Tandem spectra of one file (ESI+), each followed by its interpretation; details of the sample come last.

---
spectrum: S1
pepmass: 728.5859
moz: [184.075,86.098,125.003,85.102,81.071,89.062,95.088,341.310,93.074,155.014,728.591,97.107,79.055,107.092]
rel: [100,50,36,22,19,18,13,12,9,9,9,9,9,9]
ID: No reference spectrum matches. No formula scored well. Retention 4.6 min.

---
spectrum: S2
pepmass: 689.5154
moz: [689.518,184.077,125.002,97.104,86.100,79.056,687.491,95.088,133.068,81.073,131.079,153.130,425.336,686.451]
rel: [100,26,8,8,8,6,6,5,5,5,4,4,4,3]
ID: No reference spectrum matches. No formula scored well. Retention 4.6 min.

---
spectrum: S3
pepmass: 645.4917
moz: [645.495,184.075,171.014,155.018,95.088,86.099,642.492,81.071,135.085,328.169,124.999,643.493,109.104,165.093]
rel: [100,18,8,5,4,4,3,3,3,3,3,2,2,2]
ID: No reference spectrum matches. No formula scored well. Retention 4.6 min.

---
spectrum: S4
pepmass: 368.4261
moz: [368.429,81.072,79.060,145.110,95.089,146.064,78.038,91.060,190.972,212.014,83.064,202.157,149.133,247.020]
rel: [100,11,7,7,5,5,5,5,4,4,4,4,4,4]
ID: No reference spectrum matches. No formula scored well. Retention 4.6 min.

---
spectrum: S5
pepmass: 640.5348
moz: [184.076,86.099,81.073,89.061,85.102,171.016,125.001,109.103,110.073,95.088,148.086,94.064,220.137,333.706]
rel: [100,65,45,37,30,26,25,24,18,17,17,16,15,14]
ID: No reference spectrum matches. No formula scored well. Retention 4.6 min.

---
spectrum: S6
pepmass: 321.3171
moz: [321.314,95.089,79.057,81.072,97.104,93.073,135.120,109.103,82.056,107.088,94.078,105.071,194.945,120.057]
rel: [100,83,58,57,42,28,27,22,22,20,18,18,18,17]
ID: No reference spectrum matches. No formula scored well. Retention 4.7 min.

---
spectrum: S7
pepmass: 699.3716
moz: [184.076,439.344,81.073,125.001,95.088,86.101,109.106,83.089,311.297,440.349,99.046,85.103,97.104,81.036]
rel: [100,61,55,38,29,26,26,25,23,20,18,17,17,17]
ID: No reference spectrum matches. No formula scored well. Retention 4.9 min.

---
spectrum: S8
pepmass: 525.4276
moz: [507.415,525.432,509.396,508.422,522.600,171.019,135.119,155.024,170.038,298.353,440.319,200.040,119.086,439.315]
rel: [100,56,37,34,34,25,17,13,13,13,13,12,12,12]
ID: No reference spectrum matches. No formula scored well. Mass differences fit H2O to 507.415. Retention 4.9 min.

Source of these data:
Listed for the study as a whole: Mus musculus, Leishmania major
Mass spectrometer: maXis
Dataset: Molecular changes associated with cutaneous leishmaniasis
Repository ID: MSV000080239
